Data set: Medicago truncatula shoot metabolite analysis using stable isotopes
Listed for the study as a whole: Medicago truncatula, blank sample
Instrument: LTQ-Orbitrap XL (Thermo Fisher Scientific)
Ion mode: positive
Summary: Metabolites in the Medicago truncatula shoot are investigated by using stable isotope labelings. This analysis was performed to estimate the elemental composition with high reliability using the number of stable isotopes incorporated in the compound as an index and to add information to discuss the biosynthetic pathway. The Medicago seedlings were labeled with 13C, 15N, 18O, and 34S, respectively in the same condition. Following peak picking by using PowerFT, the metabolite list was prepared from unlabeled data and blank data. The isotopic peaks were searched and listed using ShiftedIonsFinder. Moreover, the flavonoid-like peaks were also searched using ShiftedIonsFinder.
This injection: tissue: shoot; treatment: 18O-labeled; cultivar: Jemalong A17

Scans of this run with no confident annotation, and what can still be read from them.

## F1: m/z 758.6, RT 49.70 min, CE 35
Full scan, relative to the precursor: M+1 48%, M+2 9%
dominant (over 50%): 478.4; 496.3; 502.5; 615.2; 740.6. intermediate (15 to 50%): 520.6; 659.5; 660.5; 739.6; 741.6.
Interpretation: Best ion formula, uncertain: C42H81NO8P+. The call may need more than this one scan.

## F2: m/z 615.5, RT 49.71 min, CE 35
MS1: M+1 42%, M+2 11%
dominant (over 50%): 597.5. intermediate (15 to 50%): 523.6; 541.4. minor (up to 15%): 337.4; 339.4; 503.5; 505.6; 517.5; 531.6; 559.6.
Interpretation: Best ion formula, uncertain: C39H67O5+. The call may need more than this one scan.

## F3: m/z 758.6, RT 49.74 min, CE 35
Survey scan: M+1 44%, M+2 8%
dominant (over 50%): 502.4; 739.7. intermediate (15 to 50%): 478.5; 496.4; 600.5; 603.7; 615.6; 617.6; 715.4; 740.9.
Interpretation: Best ion formula, uncertain: C42H81NO8P+. The call may need more than this one scan.

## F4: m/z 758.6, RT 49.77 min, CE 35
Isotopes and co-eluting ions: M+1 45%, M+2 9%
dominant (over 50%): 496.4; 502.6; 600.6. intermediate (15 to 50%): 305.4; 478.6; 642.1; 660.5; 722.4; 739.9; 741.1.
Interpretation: Best ion formula, uncertain: C42H81NO8P+. The call may need more than this one scan.

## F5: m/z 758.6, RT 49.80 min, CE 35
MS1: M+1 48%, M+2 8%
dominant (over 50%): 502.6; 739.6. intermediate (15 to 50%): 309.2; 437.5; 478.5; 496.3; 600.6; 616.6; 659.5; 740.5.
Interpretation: Best ion formula, uncertain: C42H81NO8P+. The call may need more than this one scan.

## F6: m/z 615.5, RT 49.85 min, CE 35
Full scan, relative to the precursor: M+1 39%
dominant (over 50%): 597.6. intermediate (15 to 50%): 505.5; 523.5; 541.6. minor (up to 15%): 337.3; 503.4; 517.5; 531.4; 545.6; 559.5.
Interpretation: Best ion formula, uncertain: C39H67O5+. The call may need more than this one scan.

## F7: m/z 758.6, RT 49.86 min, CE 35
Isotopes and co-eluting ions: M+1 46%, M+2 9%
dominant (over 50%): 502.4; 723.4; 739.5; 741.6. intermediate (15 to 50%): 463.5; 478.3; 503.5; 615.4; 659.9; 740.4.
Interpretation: Best ion formula, uncertain: C42H81NO8P+. The call may need more than this one scan.

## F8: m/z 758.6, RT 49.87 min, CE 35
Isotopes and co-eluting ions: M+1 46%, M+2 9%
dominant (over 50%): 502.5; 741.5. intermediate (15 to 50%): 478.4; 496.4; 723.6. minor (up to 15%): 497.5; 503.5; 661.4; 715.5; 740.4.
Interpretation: Best ion formula, uncertain: C42H81NO8P+. The call may need more than this one scan.

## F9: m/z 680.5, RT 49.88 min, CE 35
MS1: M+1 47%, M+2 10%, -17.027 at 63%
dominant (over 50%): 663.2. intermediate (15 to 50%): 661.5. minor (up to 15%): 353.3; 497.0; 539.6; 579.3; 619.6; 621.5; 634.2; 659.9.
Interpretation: Best ion formula, uncertain: C42H67NO4P+. The call may need more than this one scan.

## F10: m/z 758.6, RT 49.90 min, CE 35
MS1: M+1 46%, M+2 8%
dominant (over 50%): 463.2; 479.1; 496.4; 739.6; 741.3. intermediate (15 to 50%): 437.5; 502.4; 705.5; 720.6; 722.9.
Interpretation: Best ion formula, uncertain: C42H81NO8P+. The call may need more than this one scan.

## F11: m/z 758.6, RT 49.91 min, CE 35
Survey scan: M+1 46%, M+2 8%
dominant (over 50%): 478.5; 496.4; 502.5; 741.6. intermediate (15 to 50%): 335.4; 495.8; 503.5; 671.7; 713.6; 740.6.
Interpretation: Best ion formula, uncertain: C42H81NO8P+. The call may need more than this one scan.

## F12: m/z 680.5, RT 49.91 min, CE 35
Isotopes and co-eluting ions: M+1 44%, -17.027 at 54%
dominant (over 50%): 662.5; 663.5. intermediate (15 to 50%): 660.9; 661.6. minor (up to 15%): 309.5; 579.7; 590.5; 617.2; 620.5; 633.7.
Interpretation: Best ion formula, uncertain: C42H67NO4P+. The call may need more than this one scan.

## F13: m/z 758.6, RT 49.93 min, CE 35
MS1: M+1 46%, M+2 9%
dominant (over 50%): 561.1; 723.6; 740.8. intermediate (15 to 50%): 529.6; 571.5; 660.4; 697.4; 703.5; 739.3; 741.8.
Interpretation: Best ion formula, uncertain: C42H81NO8P+. The call may need more than this one scan.

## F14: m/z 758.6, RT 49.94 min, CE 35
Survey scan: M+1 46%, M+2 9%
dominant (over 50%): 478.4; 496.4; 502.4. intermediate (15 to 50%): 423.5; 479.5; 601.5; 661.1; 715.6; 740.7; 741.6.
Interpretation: Best ion formula, uncertain: C42H81NO8P+. The call may need more than this one scan.

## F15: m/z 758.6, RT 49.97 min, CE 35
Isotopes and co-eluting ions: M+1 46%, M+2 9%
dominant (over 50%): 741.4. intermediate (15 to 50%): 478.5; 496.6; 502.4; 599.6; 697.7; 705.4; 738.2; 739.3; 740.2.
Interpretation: Best ion formula, uncertain: C42H81NO8P+. The call may need more than this one scan.

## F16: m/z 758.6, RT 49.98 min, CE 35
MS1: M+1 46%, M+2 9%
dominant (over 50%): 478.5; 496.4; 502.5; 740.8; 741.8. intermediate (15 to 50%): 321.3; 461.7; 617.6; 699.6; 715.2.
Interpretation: Best ion formula, uncertain: C42H81NO8P+. The call may need more than this one scan.

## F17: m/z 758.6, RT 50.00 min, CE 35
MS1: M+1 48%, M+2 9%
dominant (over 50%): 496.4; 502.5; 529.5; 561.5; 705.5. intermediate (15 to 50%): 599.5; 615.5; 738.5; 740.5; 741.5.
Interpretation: Best ion formula, uncertain: C42H81NO8P+. The call may need more than this one scan.

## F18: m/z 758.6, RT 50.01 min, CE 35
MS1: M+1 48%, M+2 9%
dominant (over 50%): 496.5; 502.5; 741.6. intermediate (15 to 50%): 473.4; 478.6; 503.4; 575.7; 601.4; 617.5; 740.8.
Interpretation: Best ion formula, uncertain: C42H81NO8P+. The call may need more than this one scan. Confidence 0.76.

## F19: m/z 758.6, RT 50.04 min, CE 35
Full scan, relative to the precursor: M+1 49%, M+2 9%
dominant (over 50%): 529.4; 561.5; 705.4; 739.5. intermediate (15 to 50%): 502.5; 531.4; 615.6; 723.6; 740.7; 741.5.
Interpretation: Best ion formula, uncertain: C42H81NO8P+. The call may need more than this one scan.

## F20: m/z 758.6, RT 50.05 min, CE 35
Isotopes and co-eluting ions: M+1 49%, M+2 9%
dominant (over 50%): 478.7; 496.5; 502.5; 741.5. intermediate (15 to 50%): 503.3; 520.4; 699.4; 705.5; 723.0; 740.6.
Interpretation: Best ion formula, uncertain: C42H81NO8P+. The call may need more than this one scan. Confidence 0.76.

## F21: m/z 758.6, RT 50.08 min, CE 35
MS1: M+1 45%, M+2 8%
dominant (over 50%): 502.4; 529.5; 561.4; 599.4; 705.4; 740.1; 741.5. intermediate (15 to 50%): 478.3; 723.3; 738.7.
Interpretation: Best ion formula, uncertain: C42H81NO8P+. The call may need more than this one scan.

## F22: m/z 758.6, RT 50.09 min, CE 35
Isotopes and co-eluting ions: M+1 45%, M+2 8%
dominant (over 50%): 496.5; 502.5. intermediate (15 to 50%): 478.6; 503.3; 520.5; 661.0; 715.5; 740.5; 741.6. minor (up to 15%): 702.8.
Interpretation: Best ion formula, uncertain: C42H81NO8P+. The call may need more than this one scan.

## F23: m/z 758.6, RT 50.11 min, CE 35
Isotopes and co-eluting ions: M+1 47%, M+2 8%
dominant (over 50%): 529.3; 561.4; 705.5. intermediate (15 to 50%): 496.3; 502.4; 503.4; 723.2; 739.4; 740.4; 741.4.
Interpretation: Best ion formula, uncertain: C42H81NO8P+. The call may need more than this one scan.

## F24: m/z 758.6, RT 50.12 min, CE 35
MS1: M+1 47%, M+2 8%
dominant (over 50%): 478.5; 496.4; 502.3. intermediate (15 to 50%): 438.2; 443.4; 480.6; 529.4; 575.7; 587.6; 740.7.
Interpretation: Best ion formula, uncertain: C42H81NO8P+. The call may need more than this one scan.

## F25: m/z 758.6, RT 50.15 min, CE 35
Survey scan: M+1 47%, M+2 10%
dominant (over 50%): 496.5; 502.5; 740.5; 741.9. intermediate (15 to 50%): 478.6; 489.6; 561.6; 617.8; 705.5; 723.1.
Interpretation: Best ion formula, uncertain: C42H81NO8P+. The call may need more than this one scan.

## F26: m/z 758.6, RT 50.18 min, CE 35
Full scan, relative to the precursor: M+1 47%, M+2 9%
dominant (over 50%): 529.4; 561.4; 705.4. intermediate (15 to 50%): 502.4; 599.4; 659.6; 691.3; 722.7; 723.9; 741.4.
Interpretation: Best ion formula, uncertain: C42H81NO8P+. The call may need more than this one scan.

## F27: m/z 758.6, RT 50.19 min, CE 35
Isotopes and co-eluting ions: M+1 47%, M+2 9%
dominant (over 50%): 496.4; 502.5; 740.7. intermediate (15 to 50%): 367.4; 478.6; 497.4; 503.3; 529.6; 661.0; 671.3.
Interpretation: Best ion formula, uncertain: C42H81NO8P+. The call may need more than this one scan.

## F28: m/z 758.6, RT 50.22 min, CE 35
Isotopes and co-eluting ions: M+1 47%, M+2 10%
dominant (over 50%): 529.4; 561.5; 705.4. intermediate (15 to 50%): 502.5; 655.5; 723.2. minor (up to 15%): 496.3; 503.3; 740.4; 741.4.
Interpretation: Best ion formula, uncertain: C42H81NO8P+. The call may need more than this one scan.

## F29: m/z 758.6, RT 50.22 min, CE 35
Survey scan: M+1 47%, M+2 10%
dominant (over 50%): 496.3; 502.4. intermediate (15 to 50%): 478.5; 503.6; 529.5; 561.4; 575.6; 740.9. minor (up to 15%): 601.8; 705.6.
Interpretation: Best ion formula, uncertain: C42H81NO8P+. The call may need more than this one scan. Confidence 0.76.

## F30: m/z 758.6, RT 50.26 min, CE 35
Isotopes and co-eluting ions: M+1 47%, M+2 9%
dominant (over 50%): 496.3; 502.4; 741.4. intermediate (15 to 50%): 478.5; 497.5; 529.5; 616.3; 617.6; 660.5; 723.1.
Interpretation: Best ion formula, uncertain: C42H81NO8P+. The call may need more than this one scan.
